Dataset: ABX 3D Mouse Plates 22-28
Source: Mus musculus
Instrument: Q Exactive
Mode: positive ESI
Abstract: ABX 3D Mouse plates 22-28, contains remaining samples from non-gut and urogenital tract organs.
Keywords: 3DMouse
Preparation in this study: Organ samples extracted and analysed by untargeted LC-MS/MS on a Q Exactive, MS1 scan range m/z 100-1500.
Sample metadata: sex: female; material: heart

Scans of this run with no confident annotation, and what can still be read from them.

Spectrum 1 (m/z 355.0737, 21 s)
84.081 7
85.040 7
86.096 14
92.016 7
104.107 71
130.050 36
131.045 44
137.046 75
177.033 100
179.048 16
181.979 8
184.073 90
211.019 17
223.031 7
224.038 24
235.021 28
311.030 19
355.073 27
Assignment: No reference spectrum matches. Formula: undetermined. Small ions: 137.046 C5H5N4O+, 130.050 C5H8NO3+, 104.107 C5H14NO+, 86.096 C5H12N+, 85.040 C3H5N2O+, 84.081 C5H10N+. Often a marker: 104.107 (choline); isomers are possible.

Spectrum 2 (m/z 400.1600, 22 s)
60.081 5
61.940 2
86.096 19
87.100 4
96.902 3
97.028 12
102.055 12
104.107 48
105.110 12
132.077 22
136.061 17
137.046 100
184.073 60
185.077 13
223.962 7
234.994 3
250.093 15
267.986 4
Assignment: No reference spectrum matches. Formula: undetermined. Small ions: 137.046 C5H5N4O+, 136.061 C5H6N5+, 104.107 C5H14NO+, 102.055 C4H8NO2+, 97.028 C5H5O2+, 86.096 C5H12N+, 60.081 C3H10N+. Often a marker: 136.061 (protonated adenine), 104.107 (choline); isomers are possible.

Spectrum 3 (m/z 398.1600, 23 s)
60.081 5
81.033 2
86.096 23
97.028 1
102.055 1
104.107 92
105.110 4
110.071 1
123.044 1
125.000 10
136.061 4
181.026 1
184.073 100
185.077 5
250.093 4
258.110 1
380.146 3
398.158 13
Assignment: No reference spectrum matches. Formula: undetermined. Small ions: 104.107 C5H14NO+, 86.096 C5H12N+, 60.081 C3H10N+. Often a marker: 104.107 (choline); isomers are possible.

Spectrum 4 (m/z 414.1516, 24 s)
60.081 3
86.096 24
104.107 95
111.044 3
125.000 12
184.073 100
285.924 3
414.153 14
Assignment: Tentative composition C15H29NO10P+. Likely class: Glycerophospholipids. Estimated probability 0.76.
Peak assignments: m/z 414.153 precursor | m/z 184.073 C5H15NO4P+ | m/z 125.000 C2H6O4P+ | m/z 104.107 C5H14NO+ | m/z 86.096 C5H12N+

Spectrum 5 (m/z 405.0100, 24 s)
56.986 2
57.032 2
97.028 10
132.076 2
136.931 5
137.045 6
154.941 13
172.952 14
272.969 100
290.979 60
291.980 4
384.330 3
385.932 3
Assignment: Likely inorganic or metal-containing ion. Estimated probability 0.80.

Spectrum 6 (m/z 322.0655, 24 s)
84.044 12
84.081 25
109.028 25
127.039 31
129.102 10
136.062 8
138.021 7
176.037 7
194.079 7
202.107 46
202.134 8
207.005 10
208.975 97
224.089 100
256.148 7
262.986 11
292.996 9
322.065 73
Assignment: Tentative composition C9H18NNaO8P+. Estimated probability 0.62.
Peak assignments: m/z 322.065 precursor | m/z 224.089 C9H15NNaO4+ (H3PO4 lost) | m/z 207.005 C6H8O6P+ | m/z 194.079 C8H13NNaO3+ | m/z 127.039 C6H7O3+ | m/z 109.028 C6H5O2+ | m/z 84.081 C5H10N+ | m/z 84.044 C4H6NO+
Structure candidates for C9H18NO8P [M+Na]+, most likely first: 0.48 Phosphopantothenic acid, CC(C)(COP(=O)(O)O)C(O)C(=O)NCCC(=O)O | 0.52 something else

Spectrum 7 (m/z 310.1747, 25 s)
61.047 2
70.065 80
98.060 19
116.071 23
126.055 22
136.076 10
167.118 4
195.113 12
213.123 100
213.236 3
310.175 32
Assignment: Likely Pro-Pro-Pro, O=C(O)C1CCCN1C(=O)C1CCCN1C(=O)C1CCCN1 or a close isomer (C15H23N3O4, [M+H]+). Likely class: Polypeptides. Estimated probability 0.79.
Peak assignments: m/z 310.175 precursor | m/z 213.123 C10H17N2O3+ (C5H7NO lost) | m/z 195.113 C10H15N2O2+ | m/z 136.076 C8H10NO+ | m/z 126.055 C6H8NO2+ | m/z 116.071 C5H10NO2+ | m/z 98.060 C5H8NO+ | m/z 70.065 C4H8N+
Structure candidates for C15H23N3O4 [M+H]+, most likely first: 0.79 Pro-Pro-Pro, O=C(O)C1CCCN1C(=O)C1CCCN1C(=O)C1CCCN1 | 0.21 something else

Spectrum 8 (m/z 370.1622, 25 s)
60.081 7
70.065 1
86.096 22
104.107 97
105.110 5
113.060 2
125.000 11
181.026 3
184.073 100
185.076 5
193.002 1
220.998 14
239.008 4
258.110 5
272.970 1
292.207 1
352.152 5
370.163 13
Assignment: A weak lead: LPC 6:1;O, C14H28NO8P, [M+H]+. Estimated probability 0.86.
Peak assignments: m/z 370.163 precursor | m/z 352.152 C14H27NO7P+ (H2O lost) | m/z 258.110 C8H21NO6P+ | m/z 184.073 C5H15NO4P+ | m/z 125.000 C2H6O4P+ | m/z 104.107 C5H14NO+ | m/z 86.096 C5H12N+ | m/z 60.081 C3H10N+

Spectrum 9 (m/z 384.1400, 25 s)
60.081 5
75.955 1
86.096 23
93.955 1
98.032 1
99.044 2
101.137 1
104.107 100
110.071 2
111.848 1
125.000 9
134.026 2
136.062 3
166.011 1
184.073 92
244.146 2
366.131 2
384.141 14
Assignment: A weak lead: LPC 6:2;O2, C14H26NO9P, [M+H]+. Estimated probability 0.69.
Peak assignments: m/z 384.141 precursor | m/z 184.073 C5H15NO4P+ | m/z 125.000 C2H6O4P+ | m/z 104.107 C5H14NO+ | m/z 86.096 C5H12N+ | m/z 60.081 C3H10N+

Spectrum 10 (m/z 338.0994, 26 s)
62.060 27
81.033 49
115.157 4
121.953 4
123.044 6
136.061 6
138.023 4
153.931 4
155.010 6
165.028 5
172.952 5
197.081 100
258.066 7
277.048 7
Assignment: C12H21NO8P+; most likely C12H20NO8P as [M+H]+. No structure assigned. Estimated probability 0.73.
Peak assignments: m/z 277.048 C10H14O7P+ (C2H7NO lost) | m/z 197.081 C10H13O4+ | m/z 155.010 C3H8O5P+ | m/z 123.044 C7H7O2+ | m/z 81.033 C5H5O+ | m/z 62.060 C2H8NO+
Structure candidates for C12H20NO8P [M+H]+, most likely first: 0.10 NCCOP(=O)(O)OCC(O)COC(=O)CCc1ccco1 (in silico) | 0.06 NCCOP(=O)(O)OCC(CO)OC(=O)CCc1ccco1 (in silico) | 0.84 something else

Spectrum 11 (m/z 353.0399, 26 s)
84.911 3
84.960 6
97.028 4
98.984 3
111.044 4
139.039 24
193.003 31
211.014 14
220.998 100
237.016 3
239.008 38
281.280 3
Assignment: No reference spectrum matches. Formula: undetermined. Precursor loses C5H8O4 to 220.998. Small ions: 139.039 C7H7O3+.

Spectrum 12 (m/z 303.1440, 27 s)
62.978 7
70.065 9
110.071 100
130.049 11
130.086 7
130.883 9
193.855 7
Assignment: C15H19N4O3+; most likely C15H18N4O3 as [M+H]+. No structure assigned. Likely class: Carboxylic acids and derivatives. A better scan would help confirm this. Estimated probability 0.88.
Peak assignments: m/z 130.086 C6H12NO2+ | m/z 130.049 C5H8NO3+ | m/z 110.071 C5H8N3+ | m/z 70.065 C4H8N+
Structure candidates for C15H18N4O3 [M+H]+, most likely first: 0.15 Histidinyl-Phenylalanine, NC(Cc1cnc[nH]1)C(=O)NC(Cc1ccccc1)C(=O)O | 0.03 Phe-his, NC(Cc1ccccc1)C(=O)NC(Cc1cnc[nH]1)C(=O)O | 0.82 something else

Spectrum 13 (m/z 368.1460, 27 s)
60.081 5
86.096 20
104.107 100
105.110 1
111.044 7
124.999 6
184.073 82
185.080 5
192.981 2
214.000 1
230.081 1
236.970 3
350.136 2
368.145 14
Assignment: Tentative composition C14H27NO8P+. Another ion of the same compound would help confirm this. Estimated probability 0.63.
Peak assignments: m/z 368.145 precursor | m/z 185.080 C9H13O4+ | m/z 184.073 C5H15NO4P+ | m/z 124.999 C2H6O4P+ | m/z 111.044 C6H7O2+ | m/z 104.107 C5H14NO+ | m/z 86.096 C5H12N+ | m/z 60.081 C3H10N+

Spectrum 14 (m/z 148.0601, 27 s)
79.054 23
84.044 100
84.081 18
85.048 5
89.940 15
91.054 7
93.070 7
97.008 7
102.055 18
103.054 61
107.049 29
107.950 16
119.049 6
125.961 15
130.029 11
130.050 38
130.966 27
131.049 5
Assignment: Likely glutamic acid, NC(CCC(=O)O)C(=O)O (C5H9NO4, [M+H]+). Some main peaks are unassigned, so the spectrum may be mixed.

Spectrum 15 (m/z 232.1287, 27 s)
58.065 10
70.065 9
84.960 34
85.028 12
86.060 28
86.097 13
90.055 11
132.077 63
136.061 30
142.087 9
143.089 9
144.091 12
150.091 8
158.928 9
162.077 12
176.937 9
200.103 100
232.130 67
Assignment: C9H18N3O4+; most likely C9H17N3O4 as [M+H]+. No structure assigned. Likely class: Carboxylic acids and derivatives. Estimated probability 0.78.
Peak assignments: m/z 232.130 precursor | m/z 200.103 C8H14N3O3+ (CH4O lost) | m/z 132.077 C4H10N3O2+ | m/z 90.055 C3H8NO2+ | m/z 86.097 C5H12N+ | m/z 86.060 C4H8NO+ | m/z 85.028 C4H5O2+ | m/z 70.065 C4H8N+ | m/z 58.065 C3H8N+

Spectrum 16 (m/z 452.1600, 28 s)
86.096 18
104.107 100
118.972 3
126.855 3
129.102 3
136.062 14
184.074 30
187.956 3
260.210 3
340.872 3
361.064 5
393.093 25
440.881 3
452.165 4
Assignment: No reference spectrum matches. Formula: undetermined. Small ions: 136.062 C5H6N5+, 104.107 C5H14NO+, 86.096 C5H12N+. Often a marker: 104.107 (choline); isomers are possible.

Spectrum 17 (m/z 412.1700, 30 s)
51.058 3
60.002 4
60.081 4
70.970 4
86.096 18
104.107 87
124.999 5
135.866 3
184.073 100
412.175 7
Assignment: A weak lead: LPC 8:2;O2, C16H30NO9P, [M+H]+. Estimated probability 0.62.
Peak assignments: m/z 412.175 precursor | m/z 184.073 C5H15NO4P+ | m/z 124.999 C2H6O4P+ | m/z 104.107 C5H14NO+ | m/z 86.096 C5H12N+ | m/z 60.081 C3H10N+

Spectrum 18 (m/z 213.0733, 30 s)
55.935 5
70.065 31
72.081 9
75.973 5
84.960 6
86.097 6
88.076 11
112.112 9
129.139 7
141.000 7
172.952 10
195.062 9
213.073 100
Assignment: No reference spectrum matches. Formula: undetermined. Precursor loses H2O to 195.062. Small ions: 70.065 C4H8N+. Often a marker: 70.065 (proline immonium); isomers are possible.

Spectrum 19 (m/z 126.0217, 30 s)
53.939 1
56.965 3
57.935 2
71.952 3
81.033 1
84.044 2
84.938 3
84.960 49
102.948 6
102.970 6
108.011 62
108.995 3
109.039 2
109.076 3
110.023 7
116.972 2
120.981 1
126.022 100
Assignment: [M+H]+ of C2H7NO3S: Taurine, NCCS(=O)(=O)O.

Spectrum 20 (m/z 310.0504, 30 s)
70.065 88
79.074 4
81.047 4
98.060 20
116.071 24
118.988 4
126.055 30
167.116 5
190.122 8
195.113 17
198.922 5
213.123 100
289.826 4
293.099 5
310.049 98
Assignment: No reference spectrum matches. Formula: undetermined. Small ions: 126.055 C6H8NO2+, 98.060 C5H8NO+, 70.065 C4H8N+. Often a marker: 70.065 (proline immonium); isomers are possible.

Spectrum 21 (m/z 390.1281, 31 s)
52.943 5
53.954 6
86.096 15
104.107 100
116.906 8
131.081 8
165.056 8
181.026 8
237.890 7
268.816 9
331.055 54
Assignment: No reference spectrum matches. Candidate ion formulas, none certain: C18H20N3O7+, score 0.26. Precursor loses C3H9N to 331.055. Small ions: 131.081 C5H11N2O2+, 104.107 C5H14NO+, 86.096 C5H12N+. Often a marker: 104.107 (choline), 86.096 (leucine or isoleucine immonium); isomers are possible.

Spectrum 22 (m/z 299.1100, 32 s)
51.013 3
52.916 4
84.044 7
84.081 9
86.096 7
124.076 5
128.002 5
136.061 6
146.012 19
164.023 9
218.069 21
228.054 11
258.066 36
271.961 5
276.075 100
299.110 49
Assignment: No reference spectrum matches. Formula: undetermined. Small ions: 86.096 C5H12N+, 84.081 C5H10N+, 84.044 C4H6NO+.

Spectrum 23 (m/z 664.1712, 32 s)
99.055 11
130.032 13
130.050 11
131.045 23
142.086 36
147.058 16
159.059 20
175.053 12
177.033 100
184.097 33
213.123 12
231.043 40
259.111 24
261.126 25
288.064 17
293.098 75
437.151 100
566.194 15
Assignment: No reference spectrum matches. Formula: undetermined. Precursor loses H3PO4 to 566.194. Small ions: 142.086 C7H12NO2+, 130.050 C5H8NO3+, 99.055 C4H7N2O+.

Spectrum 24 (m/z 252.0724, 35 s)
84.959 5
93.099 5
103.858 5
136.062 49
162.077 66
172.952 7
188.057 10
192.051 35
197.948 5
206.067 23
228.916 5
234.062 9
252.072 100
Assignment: Tentatively 2-(9H-purin-6-ylamino)butanedioic acid, O=C(O)CC(Nc1ncnc2[nH]cnc12)C(=O)O (C9H9N5O4, [M+H]+). Likely class: Carboxylic acids and derivatives. Estimated probability 0.69.
Peak assignments: m/z 252.072 precursor | m/z 234.062 C9H8N5O3+ (H2O lost) | m/z 206.067 C8H8N5O2+ (CH2O2 lost) | m/z 192.051 C7H6N5O2+ (C2H4O2 lost) | m/z 188.057 C8H6N5O+ (CH2O2 + H2O lost) | m/z 162.077 C7H8N5+ (C2H2O4 lost) | m/z 136.062 C5H6N5+
Structure candidates for C9H9N5O4 [M+H]+, most likely first: 0.69 2-(9H-purin-6-ylamino)butanedioic acid, O=C(O)CC(Nc1ncnc2[nH]cnc12)C(=O)O | 0.31 something else

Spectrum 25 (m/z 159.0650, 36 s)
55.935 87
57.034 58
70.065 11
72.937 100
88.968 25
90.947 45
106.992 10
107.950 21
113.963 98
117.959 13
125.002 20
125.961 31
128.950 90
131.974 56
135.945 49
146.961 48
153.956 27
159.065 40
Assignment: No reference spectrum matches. Formula: undetermined. Small ions: 57.034 C3H5O+.
